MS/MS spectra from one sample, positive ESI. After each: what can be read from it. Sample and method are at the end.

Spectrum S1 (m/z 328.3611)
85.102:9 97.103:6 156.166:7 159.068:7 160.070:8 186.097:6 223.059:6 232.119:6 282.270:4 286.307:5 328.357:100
Ion formula probably C21H46NO+. A better scan would help confirm this. It comes off at 279 s.

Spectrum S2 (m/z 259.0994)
105.045:15 117.070:12[C9H9+] 127.056:12 128.063:100 129.073:17 131.047:19 143.086:47[C11H11+] 145.066:36[C10H9O+] 155.055:14 157.069:12 161.063:21 162.033:13 171.081:44[C12H11O+ (C3H4O3 lost)] 173.061:15[C11H9O2+ (C4H6O2 lost)] 177.058:21 181.064:18[C13H9O+ (C2H6O3 lost)] 181.122:13 185.059:26[C12H9O2+ (C3H6O2 lost)] 189.055:18[C11H9O3+ (C4H6O lost)] 190.027:13 199.078:43 201.055:24[C12H9O3+ (C3H6O lost)] 205.050:31[C11H9O4+ (C4H6 lost)] 213.053:13[C13H9O3+ (C2H6O lost)] 227.070:49[C14H11O3+ (CH4O lost)] 229.049:71[C13H9O4+ (C2H6 lost)] 244.076:21 259.096:85[C15H15O4+ precursor]
Ion formula probably C15H15O4+. It comes off at 178 s.
Ranked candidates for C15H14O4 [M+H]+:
- 9-methoxy-8,8-dimethylpyrano[2,3-f]chromen-2-one, COC1=Cc2c(ccc3ccc(=O)oc23)OC1(C)C: 5%
- 5-methoxy-2,2-dimethylpyrano[3,2-h]chromen-9-one, COc1cc2ccc(=O)oc2c2c1C=CC(C)(C)O2: 3%
- 4-methoxy-8,8-dimethylpyrano[2,3-f]chromen-2-one, COc1cc(=O)oc2c3c(ccc12)OC(C)(C)C=C3: 3%
- not listed: 89%

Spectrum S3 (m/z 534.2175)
143.085:3 159.081:4 171.081:6[C12H11O+] 199.077:9[C13H11O2+] 201.090:4 205.049:23[C11H9O4+] 219.101:16[C13H15O3+] 227.067:8 229.049:4[C13H9O4+] 243.062:3 243.097:2 244.074:8 245.075:2 259.096:100[C15H15O4+] 260.100:9 283.098:5[C17H15O4+] 313.141:3 325.141:2 361.109:2 389.102:2 393.130:3 421.125:8[C24H21O7+] 422.132:3 489.189:3 517.130:3 517.184:90[C30H29O8+ (NH3 lost)] 518.185:15
Ion formula probably C30H32NO8+. It comes off at 211 s.

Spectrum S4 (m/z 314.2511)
104.052:1 128.043:1 130.062:1 131.046:2 132.058:3 132.082:1 144.081:1 146.079:2 158.059:10[C10H8NO+] 159.030:1 159.066:3 160.076:2[C10H10NO+] 172.077:2[C11H10NO+] 173.050:2 173.084:27 174.089:5 177.045:1 181.064:1 186.091:11[C12H12NO+] 187.055:1 187.090:3 188.105:1[C12H14NO+] 191.060:1 200.100:1 228.135:2 298.213:1 314.247:100[C21H32NO+ precursor]
C21H32NO+; most likely C21H31NO as [M+H]+. No structure assigned. It comes off at 320 s.

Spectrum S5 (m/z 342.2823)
104.063:1 132.055:2 144.083:1 158.060:2[C10H8NO+] 159.070:2 160.075:1 172.080:1 173.084:24 174.090:3 186.092:14[C12H12NO+] 187.097:2 200.107:2[C13H14NO+] 242.154:1[C16H20NO+] 270.188:1[C18H24NO+ (C5H12 lost)] 342.280:100[C23H36NO+ precursor]
[M+H]+ of C23H35NO; probably Dihydroevocarpine, CCCCCCCCCCCCCc1cc(=O)c2ccccc2n1C or a near isomer. It comes off at 339 s.
Ranked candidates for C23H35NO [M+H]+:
- Dihydroevocarpine, CCCCCCCCCCCCCc1cc(=O)c2ccccc2n1C: 31%
- not listed: 69%

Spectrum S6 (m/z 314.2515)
131.071:1 132.057:2 144.083:1 158.060:3[C10H8NO+] 159.065:2 160.072:2 172.076:2[C11H10NO+] 173.083:38 174.087:5 186.092:12[C12H12NO+] 187.094:2 200.106:2[C13H14NO+] 314.247:100[C21H32NO+ precursor]
Tentatively 3-methyl-2-undecyl-1H-quinolin-4-one, CCCCCCCCCCCc1[nH]c2ccccc2c(=O)c1C or a related isomer (C21H31NO, [M+H]+). It comes off at 284 s.
Ranked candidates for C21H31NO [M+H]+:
- 3-methyl-2-undecyl-1H-quinolin-4-one, CCCCCCCCCCCc1[nH]c2ccccc2c(=O)c1C: 59%
- 1-methyl-2-undecylquinolin-4-one, CCCCCCCCCCCc1cc(=O)c2ccccc2n1C: 12%
- not listed: 29%

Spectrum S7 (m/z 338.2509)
81.078:3 129.845:2 144.083:2 145.055:2 158.063:4 159.069:13 160.066:2 161.074:2 170.061:3[C11H8NO+] 172.089:4 173.087:28 174.092:3 184.073:2 185.058:2 186.092:57[C12H12NO+] 187.097:25 200.105:3[C13H14NO+] 212.106:9[C14H14NO+] 221.024:2 225.118:3 228.077:3 229.049:3 240.149:3 244.071:2 260.101:4 261.100:3 319.128:3 338.250:100[C23H32NO+ precursor]
C23H32NO+; most likely C23H31NO as [M+H]+. No structure assigned. Class: Quinolines and derivatives. It comes off at 245 s.
Ranked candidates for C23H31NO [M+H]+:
- 1-methyl-2-[(5E,7Z)-trideca-5,7-dienyl]quinolin-4-one, CCCCCC=CC=CCCCCc1cc(=O)c2ccccc2n1C: 22%
- 1-methyl-2-[(4Z,7Z)-trideca-4,7-dienyl]quinolin-4-one, CCCCCC=CCC=CCCCc1cc(=O)c2ccccc2n1C: 20%
- 1-methyl-2-tridec-8-ynylquinolin-4-one, CCCCC#CCCCCCCCc1cc(=O)c2ccccc2n1C: 18%
- not listed: 40%

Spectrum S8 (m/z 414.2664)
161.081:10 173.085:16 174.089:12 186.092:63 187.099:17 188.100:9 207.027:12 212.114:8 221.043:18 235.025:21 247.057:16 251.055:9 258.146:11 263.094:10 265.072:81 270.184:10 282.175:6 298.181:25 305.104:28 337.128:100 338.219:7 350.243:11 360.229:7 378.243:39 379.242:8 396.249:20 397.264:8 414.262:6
Ion formula probably C25H36NO4+. A better scan would help confirm this. Some main peaks are unassigned, so the spectrum may be mixed. It comes off at 162 s.

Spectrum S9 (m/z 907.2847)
107.049:23[C7H7O+] 121.028:9[C7H5O2+] 197.062:8[C13H9O2+] 199.075:58[C13H11O2+] 211.076:15[C14H11O2+] 215.071:100[C13H11O3+] 227.067:13 239.068:7[C15H11O3+] 255.067:11[C15H11O4+] 267.062:8[C16H11O4+] 273.089:9[C19H13O2+] 329.083:10[C21H13O4+] 343.098:10[C22H15O4+] 345.077:10[C21H13O5+] 346.084:14 347.091:20[C21H15O5+] 349.111:10 359.090:33[C22H15O5+] 360.095:8 361.107:35[C22H17O5+] 453.133:24[C28H21O6+] 454.133:9 465.128:14 541.164:18 559.173:97 560.176:39 813.237:11[C50H37O11+ (C6H6O lost)] 907.275:19[C56H43O12+ precursor]
C56H43O12+; most likely C56H42O12 as [M+H]+. No structure assigned. Class: 2-arylbenzofuran flavonoids. It comes off at 165 s.
Ranked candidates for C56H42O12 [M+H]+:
- Vitisin C, Oc1ccc(C2Oc3ccc(C=Cc4cc(O)cc5c4C(c4cc(O)cc(O)c4)C(c4ccc(O)cc4)O5)cc3C2c2cc(O)cc3c2C(c2cc(O)cc(O)c2)C(c2ccc(O)cc2)O3)cc1: 8%
- Vitisin A, Oc1ccc(C2Oc3cc(O)cc(C=Cc4ccc(O)c(C5c6cc(O)cc7c6C(c6cc(O)cc(O)c6C5c5ccc(O)cc5)C(c5ccc(O)cc5)O7)c4)c3C2c2cc(O)cc(O)c2)cc1: 4%
- Oc1ccc(C2=C(Cc3ccc(O)c(C4c5cc(O)cc6c5C(c5cc(O)cc(O)c5C4c4ccc(O)cc4)C(c4ccc(O)cc4)O6)c3)c3cc(O)cc(O)c3C2c2cc(O)cc(O)c2)cc1: 3%
- not listed: 85%

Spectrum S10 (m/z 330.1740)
119.048:2 131.044:2 131.077:2 132.057:5 158.043:2[C6H8NO4+] 159.070:7 161.077:2 173.084:50 174.090:9 186.093:28[C12H12NO+] 187.098:4 200.104:6 209.123:2 210.106:2 210.201:2 212.108:2[C14H14NO+] 214.124:2 226.121:3[C15H16NO+] 268.172:6[C18H22NO+ (CH2O3 lost)] 270.156:2 284.166:42[C18H22NO2+ (CH2O2 lost)] 285.165:4 285.684:2 286.175:2 288.161:3[C17H22NO3+ (C2H2O lost)] 312.160:34[C19H22NO3+ (H2O lost)] 313.162:2 330.171:100[C19H24NO4+ precursor]
Ion formula probably C19H24NO4+. It comes off at 139 s.
Ranked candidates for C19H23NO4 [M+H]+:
- Cn1c(CCCCCCCC(=O)C(=O)O)cc(=O)c2ccccc21 (in silico): 11%
- not listed: 89%

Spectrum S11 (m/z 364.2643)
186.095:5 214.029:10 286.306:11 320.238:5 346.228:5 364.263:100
Ion formula probably C23H35NNaO+. This ion alone may not settle the call. It comes off at 275 s.

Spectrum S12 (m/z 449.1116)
81.036:3 85.031:4 91.055:14[C7H7+] 95.048:5[C6H7O+] 97.031:7 109.029:4 121.029:3 123.044:12[C7H7O2+] 127.037:4 131.068:3 137.062:4 145.054:3 147.038:4 153.025:4 156.062:4 169.052:4 185.057:3 245.076:5 258.054:3 263.092:5[C14H15O5+] 271.063:5 272.067:4 284.117:3 287.017:3 287.056:100[C15H11O6+] 288.056:7 288.160:3 327.060:3
Ion formula probably C21H21O11+. It comes off at 137 s.

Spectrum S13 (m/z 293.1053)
94.046:4 95.084:4 106.042:4 122.039:4 137.063:8 147.052:6 150.031:6 153.962:4 158.075:6 160.021:4 161.026:7 173.101:7 178.028:53 189.055:7[C11H9O3+] 191.041:3 193.015:21[C9H5O5+] 203.037:5 206.021:4 214.060:5 217.054:15 219.025:8 221.045:100[C11H9O5+ (C4H8O lost)] 222.044:7 227.034:4 242.062:5 247.095:21[C14H15O4+ (CH2O2 lost)] 275.093:13[C15H15O5+ (H2O lost)] 293.103:58[C15H17O6+ precursor]
Ion formula probably C15H17O6+. It comes off at 135 s.

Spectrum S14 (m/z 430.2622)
147.045:7[C9H7O2+] 159.071:8 173.083:90 174.088:12 186.091:87[C12H12NO+] 187.098:25[C9H15O4+] 198.094:7 200.108:14[C13H14NO+] 212.107:16[C14H14NO+] 214.125:8[C14H16NO+] 228.140:13[C15H18NO+] 242.153:7[C16H20NO+] 256.135:10[C16H18NO2+] 258.150:17[C16H20NO2+] 268.169:9[C18H22NO+] 270.151:8[C17H20NO2+] 288.160:32[C17H22NO3+] 296.167:19[C19H22NO2+] 298.181:63[C19H24NO2+] 299.185:11 314.179:12 336.195:19[C22H26NO2+ (C3H10O3 lost)] 376.228:100[C25H30NO2+ (3 H2O lost)] 377.230:32 394.238:46[C25H32NO3+ (2 H2O lost)] 395.243:9 412.251:73[C25H34NO4+ (H2O lost)] 430.260:52[C25H36NO5+ precursor]
C25H36NO5+; most likely C25H35NO5 as [M+H]+. No structure assigned. It comes off at 142 s.
Ranked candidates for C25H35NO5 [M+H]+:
- Cn1c(CCCCCC(O)C(O)CC=CCCCCC(=O)O)cc(=O)c2ccccc21 (in silico): 15%
- not listed: 85%

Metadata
Instrument: Maxis II HD Bruker q-TOF
Material: 10-methoxy-2,2-dimethylpyrano[3,2-g]chromen-8-one
Run type: standard
Data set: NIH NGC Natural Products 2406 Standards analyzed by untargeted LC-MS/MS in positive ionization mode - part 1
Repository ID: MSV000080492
